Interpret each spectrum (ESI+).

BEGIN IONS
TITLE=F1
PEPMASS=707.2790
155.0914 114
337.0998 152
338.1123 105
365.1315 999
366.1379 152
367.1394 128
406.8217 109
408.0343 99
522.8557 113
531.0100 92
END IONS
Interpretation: [2M+Na]+ of C20H22O5; a weak lead is Di(propylene glycol) dibenzoate, CC(COCC(C)OC(=O)c1ccccc1)OC(=O)c1ccccc1 or something close to it. Another ion of the same compound would help confirm this. RT = 2.7 min.
Peak assignments: 365.1315: C29H17+ | 367.1394: C18H23O8+

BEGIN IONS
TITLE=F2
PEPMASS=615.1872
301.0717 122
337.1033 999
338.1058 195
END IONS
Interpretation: No annotation. RT = 3.2 min

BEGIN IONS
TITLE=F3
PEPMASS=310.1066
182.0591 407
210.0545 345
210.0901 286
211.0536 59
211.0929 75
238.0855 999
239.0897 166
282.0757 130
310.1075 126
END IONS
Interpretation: Best ion formula, uncertain: C18H16NO4+. RT = 3.2 min.
Peak assignments: 182.0591: C12H8NO+ | 210.0545: C13H8NO2+ | 210.0901: C14H12NO+ | 238.0855: C15H12NO2+ loss of C3H4O2 | 282.0757: C16H12NO4+ loss of C2H4 | 310.1075: C18H16NO4+ precursor

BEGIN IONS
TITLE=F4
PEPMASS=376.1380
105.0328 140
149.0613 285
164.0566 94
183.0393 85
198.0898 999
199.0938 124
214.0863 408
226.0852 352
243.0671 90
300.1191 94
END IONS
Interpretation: Best ion formula, uncertain: C19H22NO7+. RT = 3.4 min.
Peak assignments: 105.0328: C7H5O+ | 198.0898: C13H12NO+ | 214.0863: C13H12NO2+ | 226.0852: C14H12NO2+

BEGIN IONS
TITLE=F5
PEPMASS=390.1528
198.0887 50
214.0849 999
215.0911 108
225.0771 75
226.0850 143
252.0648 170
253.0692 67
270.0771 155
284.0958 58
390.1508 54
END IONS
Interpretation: C20H24NO7+; most likely C20H23NO7 as [M+H]+. No structure assigned. RT = 3.5 min.
Peak assignments: 214.0849: C13H12NO2+ | 226.0850: C14H12NO2+ | 390.1508: C20H24NO7+ precursor

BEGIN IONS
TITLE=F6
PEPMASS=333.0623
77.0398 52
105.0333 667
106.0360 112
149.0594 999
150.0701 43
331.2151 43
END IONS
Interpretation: [M+Na]+ of C12H14N4O4S; best candidate, uncertain: Sulfadimethoxine, COc1cc(NS(=O)(=O)c2ccc(N)cc2)nc(OC)n1. Another ion of the same compound would help confirm this. RT = 4.3 min.
Peak assignments: 105.0333: C7H5O+ | 149.0594: C9H9O2+

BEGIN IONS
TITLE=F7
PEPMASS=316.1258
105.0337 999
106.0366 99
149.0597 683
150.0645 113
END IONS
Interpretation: [M+H]+ of C18H18O5; a weak lead is Diethylene glycol dibenzoate, O=C(OCCOCCOC(=O)c1ccccc1)c1ccccc1 or something close to it. What was isolated is the M+1 isotope of that ion. RT = 4.4 min

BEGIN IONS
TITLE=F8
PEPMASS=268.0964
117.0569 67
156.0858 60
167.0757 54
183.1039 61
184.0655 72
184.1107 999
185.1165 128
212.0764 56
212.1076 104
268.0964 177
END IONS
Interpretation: Best ion formula, uncertain: C16H14NO3+. RT = 5.5 min.
Peak assignments: 184.1107: C13H14N+ loss of C3O3 | 268.0964: C16H14NO3+ precursor
Structure candidates, most likely first: 0.30 Coumarin 343, O=C(O)c1cc2cc3c4c(c2oc1=O)CCCN4CCC3 as [M+H-H2O]+ | 0.05 Cc1[nH]c2c3occc3c3oc(=O)cc(C)c3c2c1C as [M+H]+ | 0.65 not listed

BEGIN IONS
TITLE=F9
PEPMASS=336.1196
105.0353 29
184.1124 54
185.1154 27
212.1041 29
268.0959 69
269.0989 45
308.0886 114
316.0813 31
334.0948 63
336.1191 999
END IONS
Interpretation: [M+Na]+ of C18H19NO4, probably Coumarin 314, CCOC(=O)c1cc2cc3c4c(c2oc1=O)CCCN4CCC3. RT = 5.9 min.
Peak assignments: 184.1124: C13H14N+ | 212.1041: C12H15NNaO+ | 268.0959: C16H14NO3+ loss of C2H5NaO | 308.0886: C16H15NNaO4+ loss of C2H4 | 336.1191: C18H19NNaO4+ precursor
Structure candidates for C18H19NO4 [M+Na]+, most likely first: 0.88 Coumarin 314, CCOC(=O)c1cc2cc3c4c(c2oc1=O)CCCN4CCC3 | 0.12 not listed

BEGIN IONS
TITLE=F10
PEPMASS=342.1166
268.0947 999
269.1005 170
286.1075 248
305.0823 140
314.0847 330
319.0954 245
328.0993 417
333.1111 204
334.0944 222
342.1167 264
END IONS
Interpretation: Best ion formula, uncertain: C15H20NO8+. The call may need more than this one scan. RT = 5.9 min

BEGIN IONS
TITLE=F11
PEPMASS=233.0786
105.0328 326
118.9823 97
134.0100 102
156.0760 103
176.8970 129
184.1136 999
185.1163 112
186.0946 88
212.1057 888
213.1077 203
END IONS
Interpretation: Best ion formula, uncertain: C11H14NaO4+. Another ion of the same compound would help confirm this. Much of the strong signal is not assigned to this ion. RT = 5.9 min

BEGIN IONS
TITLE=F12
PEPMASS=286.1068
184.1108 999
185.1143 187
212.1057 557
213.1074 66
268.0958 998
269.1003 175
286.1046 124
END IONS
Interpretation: [M+H]+ of C16H15NO4, probably Coumarin 343, O=C(O)c1cc2cc3c4c(c2oc1=O)CCCN4CCC3. RT = 5.9 min.
Peak assignments: 184.1108: C13H14N+ | 212.1057: C14H14NO+ loss of C2H2O3 | 268.0958: C16H14NO3+ loss of H2O | 286.1046: C16H16NO4+ precursor
Structure candidates for C16H15NO4 [M+H]+, most likely first: 0.81 Coumarin 343, O=C(O)c1cc2cc3c4c(c2oc1=O)CCCN4CCC3 | 0.19 not listed

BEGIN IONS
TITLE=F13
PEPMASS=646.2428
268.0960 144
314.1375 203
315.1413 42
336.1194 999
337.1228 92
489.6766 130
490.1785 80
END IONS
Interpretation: Formula candidates: C39H36NO8+ 0.21; C27H40N3O15+ 0.19. RT = 5.9 min

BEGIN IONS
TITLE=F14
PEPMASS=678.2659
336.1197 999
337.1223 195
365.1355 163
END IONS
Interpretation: Formula candidates: C38H41NNaO9+ 0.09. RT = 5.9 min

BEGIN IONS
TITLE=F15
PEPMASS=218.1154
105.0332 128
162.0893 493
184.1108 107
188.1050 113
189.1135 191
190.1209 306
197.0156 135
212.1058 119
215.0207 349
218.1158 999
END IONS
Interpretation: Mass differences fit CO to 190.1209, CH2O to 188.1050. RT = 6.0 min

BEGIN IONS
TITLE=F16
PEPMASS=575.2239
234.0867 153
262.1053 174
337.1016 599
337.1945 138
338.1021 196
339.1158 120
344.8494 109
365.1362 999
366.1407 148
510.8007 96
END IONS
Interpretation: C31H36NaO9+; most likely C31H36O9 as [M+Na]+. No structure assigned. A better scan would help confirm this. RT = 7.2 min.
Peak assignments: 337.1945: C26H25+

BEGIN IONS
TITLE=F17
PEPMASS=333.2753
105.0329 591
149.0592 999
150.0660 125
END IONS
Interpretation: Formula candidates: C20H38NaO2+ 0.11. RT = 8.1 min

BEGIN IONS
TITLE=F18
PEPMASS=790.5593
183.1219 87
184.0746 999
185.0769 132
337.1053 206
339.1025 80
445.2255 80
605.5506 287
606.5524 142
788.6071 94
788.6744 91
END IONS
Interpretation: Best ion formula, uncertain: C42H81NO10P+. A better scan would help confirm this. RT = 9.1 min.
Peak assignments: 184.0746: C12H10NO+ | 605.5506: C39H73O4+

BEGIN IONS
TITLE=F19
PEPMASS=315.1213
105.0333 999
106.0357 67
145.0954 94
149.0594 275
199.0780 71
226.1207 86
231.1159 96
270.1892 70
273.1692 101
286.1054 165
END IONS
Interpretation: [M+H]+ of C18H18O5; best candidate, uncertain: Diethylene glycol dibenzoate, O=C(OCCOCCOC(=O)c1ccccc1)c1ccccc1. RT = 10.5 min.
Peak assignments: 105.0333: C7H5O+ | 149.0594: C9H9O2+
Structure candidates for C18H18O5 [M+H]+, most likely first: 0.56 Diethylene glycol dibenzoate, O=C(OCCOCCOC(=O)c1ccccc1)c1ccccc1 | 0.44 not listed

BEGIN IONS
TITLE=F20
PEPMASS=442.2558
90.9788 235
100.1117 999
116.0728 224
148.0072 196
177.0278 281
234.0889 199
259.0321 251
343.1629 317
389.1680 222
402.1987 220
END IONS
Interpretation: By mass alone: 100.1117 C6H14N+. RT = 11.3 min

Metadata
Acquired on: maXis
Study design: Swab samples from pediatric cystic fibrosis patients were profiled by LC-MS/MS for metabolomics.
Run type: pooled QC
Method: maXis LC-MS/MS
Title: Pediatric CF samples
Tags: Cystic fibrosis, pediatric
